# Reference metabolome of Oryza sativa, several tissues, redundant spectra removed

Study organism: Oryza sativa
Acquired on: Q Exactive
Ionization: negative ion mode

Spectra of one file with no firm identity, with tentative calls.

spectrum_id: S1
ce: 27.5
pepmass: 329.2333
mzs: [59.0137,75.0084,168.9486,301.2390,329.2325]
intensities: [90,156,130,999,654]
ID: Tentative composition C18H33O5-.
Assigned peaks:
- 329.2325 precursor
- 301.2390 C17H33O4-
- 75.0084 C2H3O3-
- 59.0137 C2H3O2-

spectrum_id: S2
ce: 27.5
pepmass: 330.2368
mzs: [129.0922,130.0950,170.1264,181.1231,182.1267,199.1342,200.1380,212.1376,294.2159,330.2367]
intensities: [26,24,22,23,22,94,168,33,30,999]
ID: Precursor loses 2 H2O to 294.2159. Small ions: 129.0922 C7H13O2-. No confident formula. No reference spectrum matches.

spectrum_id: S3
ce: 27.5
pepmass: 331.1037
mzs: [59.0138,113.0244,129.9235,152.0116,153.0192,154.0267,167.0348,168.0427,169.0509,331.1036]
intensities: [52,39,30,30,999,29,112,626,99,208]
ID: [M-H]- of C14H20O9; a weak lead is Koaburaside, COc1cc(OC2OC(CO)C(O)C(O)C2O)cc(OC)c1O or something close to it.
Ranked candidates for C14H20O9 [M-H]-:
- Koaburaside, COc1cc(OC2OC(CO)C(O)C(O)C2O)cc(OC)c1O, p=0.41
- Leonuriside A, COc1cc(O)cc(OC)c1OC1OC(CO)C(O)C(O)C1O, p=0.07
- something else, p=0.52
Assigned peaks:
- 331.1036 precursor
- 169.0509 C8H9O4-
- 168.0427 C8H8O4-•
- 167.0348 C8H7O4-
- 153.0192 C7H5O4-
- 59.0138 C2H3O2-

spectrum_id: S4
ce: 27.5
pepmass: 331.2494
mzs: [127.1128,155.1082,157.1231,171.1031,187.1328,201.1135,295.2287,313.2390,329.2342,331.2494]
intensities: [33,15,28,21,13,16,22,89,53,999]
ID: Likely formula C18H36O5 ([M-H]-, ion C18H35O5-). Likely class: Fatty Acyls.
Ranked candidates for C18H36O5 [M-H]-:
- Isophloionolic acid, O=C(O)CCCCCCCC(O)C(O)CCCCCCCCO, p=0.30
- 9,10,11-trihydroxyoctadecanoic acid, CCCCCCCC(O)C(O)C(O)CCCCCCCC(=O)O, p=0.19
- 9,10,13-trihydroxystearic acid, CCCCCC(O)CCC(O)C(O)CCCCCCCC(=O)O, p=0.03
- something else, p=0.48
Assigned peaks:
- 331.2494 precursor
- 313.2390 C18H33O4-
- 295.2287 C18H31O3-
- 201.1135 C10H17O4-
- 171.1031 C9H15O3-
- 157.1231 C9H17O2-
- 155.1082 C9H15O2-
- 127.1128 C8H15O-

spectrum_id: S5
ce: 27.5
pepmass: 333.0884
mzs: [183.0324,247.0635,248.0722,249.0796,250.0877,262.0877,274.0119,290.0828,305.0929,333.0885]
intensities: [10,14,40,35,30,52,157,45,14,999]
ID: Tentative composition C19H13N2O4-.
Ranked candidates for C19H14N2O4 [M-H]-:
- O=C1CC2=CC(=Cc3ccc(O)c4ncccc34)CC(O)=C2C(=O)N1, p=0.08
- O=C1CC2=CC(=Cc3ccnc4c(O)cccc34)CC(O)=C2C(=O)N1, p=0.05
- O=C1CC2=CC(=Cc3cc(O)cc4ncccc34)CC(O)=C2C(=O)N1, p=0.05
- O=C1CC2=CC(=Cc3ccnc4c(O)c(O)ccc34)CC=C2C(=O)N1, p=0.04
- O=C1CC2=CC(=Cc3ccnc4cc(O)ccc34)CC(O)=C2C(=O)N1, p=0.03
- something else, p=0.75
Assigned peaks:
- 333.0885 precursor
- 305.0929 C18H13N2O3-
- 290.0828 C18H12NO3-
- 262.0877 C17H12NO2-
- 250.0877 C16H12NO2-
- 249.0796 C16H11NO2-•
- 248.0722 C16H10NO2-

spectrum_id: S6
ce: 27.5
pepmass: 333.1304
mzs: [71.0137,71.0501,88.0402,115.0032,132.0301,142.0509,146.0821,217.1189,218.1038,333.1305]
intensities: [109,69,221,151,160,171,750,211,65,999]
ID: Likely formula C13H22N2O8 ([M-H]-, ion C13H21N2O8-).
Assigned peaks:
- 333.1305 precursor
- 218.1038 C9H16NO5-
- 217.1189 C9H17N2O4-
- 146.0821 C6H12NO3-
- 142.0509 C6H8NO3-
- 132.0301 C4H6NO4-
- 115.0032 C4H3O4-
- 88.0402 C3H6NO2-
- 71.0501 C4H7O-
- 71.0137 C3H3O2-

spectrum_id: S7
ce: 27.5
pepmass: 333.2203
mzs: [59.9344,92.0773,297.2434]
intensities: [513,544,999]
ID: Ion formula C18H34ClO3-; adduct and structure open.

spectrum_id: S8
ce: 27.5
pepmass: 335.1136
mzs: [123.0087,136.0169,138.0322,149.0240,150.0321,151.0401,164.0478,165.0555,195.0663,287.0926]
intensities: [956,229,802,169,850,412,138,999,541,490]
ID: [M-H]- of C17H20O7; best candidate, uncertain: COc1cc(OC(CO)C(O)c2ccc(O)c(OC)c2)ccc1O.
Ranked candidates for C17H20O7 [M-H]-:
- COc1cc(OC(CO)C(O)c2ccc(O)c(OC)c2)ccc1O, p=0.67
- COc1cc(C(O)C(CO)Oc2ccc(O)cc2OC)ccc1O, p=0.09
- something else, p=0.24
Assigned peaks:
- 287.0926 C16H15O5-
- 195.0663 C10H11O4-
- 165.0555 C9H9O3-
- 164.0478 C9H8O3-•
- 151.0401 C8H7O3-
- 150.0321 C8H6O3-•
- 149.0240 C8H5O3-
- 138.0322 C7H6O3-•
- 136.0169 C7H4O3-•

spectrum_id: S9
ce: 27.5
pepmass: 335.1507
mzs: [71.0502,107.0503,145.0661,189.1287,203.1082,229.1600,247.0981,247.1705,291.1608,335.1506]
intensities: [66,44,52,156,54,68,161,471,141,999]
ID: Precursor loses CO2 to 291.1608, C5H8O4 to 203.1082. Candidate ion formulas, none certain: C18H23O6- (93% of fragment height). Top candidate: [M-H]- of C18H24O6. Under C18H23O6-: main product ions: 291.1608 C17H23O4-, 247.1705 C16H23O2-, 247.0981 C14H15O4-, 229.1600 C16H21O-, 203.1082 C13H15O2-, 189.1287 C13H17O-, 145.0661 C10H9O-, 107.0503 C7H7O-, 71.0502 C4H7O-. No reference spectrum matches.

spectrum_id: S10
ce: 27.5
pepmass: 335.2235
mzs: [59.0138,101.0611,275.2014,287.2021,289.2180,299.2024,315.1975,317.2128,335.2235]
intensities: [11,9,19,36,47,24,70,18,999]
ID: Ion formula C20H31O4-; adduct and structure open.
Assigned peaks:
- 335.2235 precursor
- 317.2128 C20H29O3-
- 299.2024 C20H27O2-
- 289.2180 C19H29O2-
- 287.2021 C19H27O2-
- 275.2014 C18H27O2-
- 101.0611 C5H9O2-
- 59.0138 C2H3O2-

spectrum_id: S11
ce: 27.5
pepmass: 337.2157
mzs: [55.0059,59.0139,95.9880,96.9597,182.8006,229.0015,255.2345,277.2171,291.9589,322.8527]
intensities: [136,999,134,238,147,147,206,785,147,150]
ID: Small ions: 59.0139 C2H3O2-. Candidate ion formulas, none certain: C23H29O2- (37% of fragment height). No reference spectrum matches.

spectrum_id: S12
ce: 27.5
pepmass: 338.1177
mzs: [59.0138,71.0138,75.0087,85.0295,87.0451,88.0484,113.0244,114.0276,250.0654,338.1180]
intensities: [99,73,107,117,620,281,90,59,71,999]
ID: Tentative composition C15H20N3O4S-.
Ranked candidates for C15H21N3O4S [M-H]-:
- Panipenem, CC(=N)N1CCC(SC2=C(C(=O)O)N3C(=O)C(C(C)O)C3C2)C1, p=0.25
- something else, p=0.75
Assigned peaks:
- 338.1180 precursor
- 250.0654 C11H12N3O2S-
- 113.0244 C5H5O3-
- 87.0451 C4H7O2-
- 85.0295 C4H5O2-
- 75.0087 C2H3O3-
- 71.0138 C3H3O2-
- 59.0138 C2H3O2-

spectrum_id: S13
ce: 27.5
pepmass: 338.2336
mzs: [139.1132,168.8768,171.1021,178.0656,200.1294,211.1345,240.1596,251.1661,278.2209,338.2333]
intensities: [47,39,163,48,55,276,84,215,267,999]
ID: Tentative composition C19H32NO4-.
Assigned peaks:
- 338.2333 precursor
- 251.1661 C15H23O3-
- 211.1345 C12H19O3-
- 200.1294 C10H18NO3-
- 171.1021 C9H15O3-
- 139.1132 C9H15O-

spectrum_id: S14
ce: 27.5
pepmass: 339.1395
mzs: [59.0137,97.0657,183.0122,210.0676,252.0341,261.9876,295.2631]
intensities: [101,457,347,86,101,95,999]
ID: Small ions: 97.0657 C6H9O-, 59.0137 C2H3O2-. No confident formula. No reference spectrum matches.

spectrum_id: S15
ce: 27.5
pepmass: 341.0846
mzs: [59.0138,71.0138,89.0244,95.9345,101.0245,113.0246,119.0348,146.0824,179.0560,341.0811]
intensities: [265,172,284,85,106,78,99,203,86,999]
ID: Candidate ion formulas, none certain: C11H21N2O6S2- (100% of fragment height). Top candidate: [M-H]- of C11H22N2O6S2. Under C11H21N2O6S2-: peaks explained: 179.0560 C6H11O6-, 146.0824 C6H12NO3-, 119.0348 C4H7O4-, 113.0246 C5H5O3-, 101.0245 C4H5O3-, 89.0244 C3H5O3-, 71.0138 C3H3O2-, 59.0138 C2H3O2-. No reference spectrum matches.

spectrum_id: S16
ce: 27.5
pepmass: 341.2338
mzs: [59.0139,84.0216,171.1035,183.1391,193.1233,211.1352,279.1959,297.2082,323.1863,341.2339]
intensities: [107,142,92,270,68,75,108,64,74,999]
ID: Tentatively the lipid FA 18:2;O3 methyl ester (C19H34O5, [M-H]-).
Assigned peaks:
- 341.2339 precursor
- 297.2082 C17H29O4-
- 279.1959 C17H27O3-
- 193.1233 C12H17O2-
- 183.1391 C11H19O2-
- 171.1035 C9H15O3-
- 59.0139 C2H3O2-

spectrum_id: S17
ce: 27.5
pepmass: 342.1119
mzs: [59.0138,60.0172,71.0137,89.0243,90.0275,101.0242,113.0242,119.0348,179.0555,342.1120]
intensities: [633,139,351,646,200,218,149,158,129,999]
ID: Small ions: 113.0242 C5H5O3-, 101.0242 C4H5O3-, 89.0243 C3H5O3-, 71.0137 C3H3O2-, 59.0138 C2H3O2-. No confident formula. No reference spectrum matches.

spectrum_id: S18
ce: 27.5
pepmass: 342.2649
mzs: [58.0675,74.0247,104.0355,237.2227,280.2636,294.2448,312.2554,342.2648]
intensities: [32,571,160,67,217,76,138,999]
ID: Likely Ser-C16:0, CCCCCCCCCCCCCCCC(=O)NC(CO)C(=O)O or a close isomer (C19H37NO4, [M-H]-).
Ranked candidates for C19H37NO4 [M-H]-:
- Ser-C16:0, CCCCCCCCCCCCCCCC(=O)NC(CO)C(=O)O, p=0.85
- something else, p=0.15
Assigned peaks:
- 342.2648 precursor
- 312.2554 C18H34NO3-
- 294.2448 C18H32NO2-
- 280.2636 C18H34NO-
- 237.2227 C16H29O-
- 104.0355 C3H6NO3-
- 74.0247 C2H4NO2-

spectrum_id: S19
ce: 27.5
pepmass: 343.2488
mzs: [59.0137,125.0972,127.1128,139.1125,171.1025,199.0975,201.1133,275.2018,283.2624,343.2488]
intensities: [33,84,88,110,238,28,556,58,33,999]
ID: Likely formula C19H36O5 ([M-H]-, ion C19H35O5-). Likely class: Fatty Acyls.
Ranked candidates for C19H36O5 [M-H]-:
- CCCCCC=CC(OC)C(O)C(O)CCCCCCCC(=O)O (in silico), p=0.06
- something else, p=0.94
Assigned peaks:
- 343.2488 precursor
- 275.2018 C18H27O2-
- 201.1133 C10H17O4-
- 199.0975 C10H15O4-
- 171.1025 C9H15O3-
- 139.1125 C9H15O-
- 127.1128 C8H15O-
- 125.0972 C8H13O-
- 59.0137 C2H3O2-

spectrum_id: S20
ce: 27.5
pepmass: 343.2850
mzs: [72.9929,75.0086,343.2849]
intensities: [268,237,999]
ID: Likely formula C20H40O4 ([M-H]-, ion C20H39O4-).
Ranked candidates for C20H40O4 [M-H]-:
- 2-(1-hydroxyoctadecoxy)acetic acid, CCCCCCCCCCCCCCCCCC(O)OCC(=O)O, p=0.08
- 2-(2-hydroxyoctadecoxy)acetic acid, CCCCCCCCCCCCCCCCC(O)COCC(=O)O, p=0.05
- 2-(2,4-dibutyl-1-hydroxydecoxy)acetic acid, CCCCCCC(CCCC)CC(CCCC)C(O)OCC(=O)O, p=0.04
- something else, p=0.83
Assigned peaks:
- 343.2849 precursor
- 75.0086 C2H3O3-
- 72.9929 C2HO3-

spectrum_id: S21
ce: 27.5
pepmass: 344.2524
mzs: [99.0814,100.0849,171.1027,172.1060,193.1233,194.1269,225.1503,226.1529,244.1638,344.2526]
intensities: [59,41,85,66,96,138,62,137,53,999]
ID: Small ions: 99.0814 C6H11O-. No confident formula. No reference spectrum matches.

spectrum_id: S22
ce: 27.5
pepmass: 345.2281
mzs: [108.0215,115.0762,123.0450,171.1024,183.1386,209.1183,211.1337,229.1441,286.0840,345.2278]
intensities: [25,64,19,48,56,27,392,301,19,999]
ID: Tentatively the lipid FA 18:1;O4 (C18H34O6, [M-H]-).
Assigned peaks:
- 345.2278 precursor
- 229.1441 C12H21O4-
- 211.1337 C12H19O3-
- 183.1386 C11H19O2-
- 171.1024 C9H15O3-
- 123.0450 C7H7O2-
- 115.0762 C6H11O2-

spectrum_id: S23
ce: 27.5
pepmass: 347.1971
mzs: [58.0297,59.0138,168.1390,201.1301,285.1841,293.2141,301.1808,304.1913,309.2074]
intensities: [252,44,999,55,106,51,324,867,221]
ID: Tentative composition C19H27N2O4-.
Ranked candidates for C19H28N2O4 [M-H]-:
- COc1cc(CNC(=O)CCCCC=CC(C)C)ccc1OC(N)=O (in silico), p=0.15
- something else, p=0.85
Assigned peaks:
- 304.1913 C18H26NO3-
- 168.1390 C10H18NO-
- 59.0138 C2H3O2-
- 58.0297 C2H4NO-

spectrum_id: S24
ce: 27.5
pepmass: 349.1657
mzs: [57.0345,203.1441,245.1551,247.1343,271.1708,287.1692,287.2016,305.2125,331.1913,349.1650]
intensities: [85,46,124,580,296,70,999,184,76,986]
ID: Tentative composition C19H25O6-.

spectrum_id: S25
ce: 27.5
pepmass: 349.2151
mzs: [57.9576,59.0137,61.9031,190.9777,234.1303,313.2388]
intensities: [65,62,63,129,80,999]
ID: Tentative composition C18H34ClO4-.
Ranked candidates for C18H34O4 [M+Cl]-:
- 18-hydroxy-(9,10)-epoxy-octadecanoate, O=C(O)CCCCCCCC1OC1CCCCCCCCO, p=0.17
- something else, p=0.83
Assigned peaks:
- 313.2388 C18H33O4-
- 59.0137 C2H3O2-

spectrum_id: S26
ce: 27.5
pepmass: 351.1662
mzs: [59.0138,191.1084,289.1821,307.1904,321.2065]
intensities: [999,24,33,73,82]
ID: Small ions: 59.0138 C2H3O2-. Candidate ion formulas, none certain: C15H27O9- (55% of fragment height); C16H23N4O5- (60% of fragment height). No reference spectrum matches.

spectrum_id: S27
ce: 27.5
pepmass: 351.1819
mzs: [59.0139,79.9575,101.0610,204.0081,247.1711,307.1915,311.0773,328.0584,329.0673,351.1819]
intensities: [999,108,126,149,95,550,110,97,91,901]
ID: Tentative composition C19H27O6-.
Assigned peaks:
- 351.1819 precursor
- 307.1915 C18H27O4-
- 247.1711 C16H23O2-
- 101.0610 C5H9O2-
- 59.0139 C2H3O2-

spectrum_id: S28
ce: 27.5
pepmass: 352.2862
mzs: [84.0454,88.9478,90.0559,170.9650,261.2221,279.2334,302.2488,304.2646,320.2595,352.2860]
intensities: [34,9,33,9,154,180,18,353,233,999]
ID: Tentative composition C21H38NO3-.
Assigned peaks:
- 352.2860 precursor
- 320.2595 C20H34NO2-
- 304.2646 C20H34NO-
- 302.2488 C20H32NO-
- 279.2334 C18H31O2-
- 261.2221 C18H29O-
- 90.0559 C3H8NO2-
- 84.0454 C4H6NO-

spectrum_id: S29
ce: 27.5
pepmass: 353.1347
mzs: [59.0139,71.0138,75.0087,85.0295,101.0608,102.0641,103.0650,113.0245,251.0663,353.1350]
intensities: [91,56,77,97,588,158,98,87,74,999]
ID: Small ions: 113.0245 C5H5O3-, 101.0608 C5H9O2-, 85.0295 C4H5O2-, 75.0087 C2H3O3-, 71.0138 C3H3O2-, 59.0139 C2H3O2-. No confident formula. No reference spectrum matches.

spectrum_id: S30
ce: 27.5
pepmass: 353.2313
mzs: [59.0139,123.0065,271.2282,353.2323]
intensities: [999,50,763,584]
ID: Tentative composition C20H33O5-.
Assigned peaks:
- 353.2323 precursor
- 271.2282 C16H31O3-
- 59.0139 C2H3O2-
